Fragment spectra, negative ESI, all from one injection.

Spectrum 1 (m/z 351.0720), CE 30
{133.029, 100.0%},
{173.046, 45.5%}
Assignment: Ion formula probably C16H15O9-. This scan alone may not settle the call. Retention time: 94 s.
Candidates for C16H16O9 [M-H]-, with the chance of each: Chlorogenoquinone (Not validated), O=C(C=CC1=CC(=O)C(=O)C=C1)OC1CC(O)(C(=O)O)CC(O)C1O (0.23) | none of these (0.77)

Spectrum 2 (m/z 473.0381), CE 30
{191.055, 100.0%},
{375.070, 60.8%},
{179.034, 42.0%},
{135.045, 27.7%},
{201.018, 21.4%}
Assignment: Candidate ion formulas, none certain: C22H17O8S2- (score 0.23, explains 100%). Retention time: 93 s.

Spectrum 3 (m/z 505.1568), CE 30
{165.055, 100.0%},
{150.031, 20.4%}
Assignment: The ion is C21H29O14-. Class: Fatty Acyls. This ion alone may not settle the call. Retention time: 206 s.

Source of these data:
Sample origin: Ipomoea batatas
Instrument: Shimadzu LCMS-9030
Material: leaves
Method: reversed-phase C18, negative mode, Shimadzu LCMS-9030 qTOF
Strain: Jane
Extract: 80% methanol
Sample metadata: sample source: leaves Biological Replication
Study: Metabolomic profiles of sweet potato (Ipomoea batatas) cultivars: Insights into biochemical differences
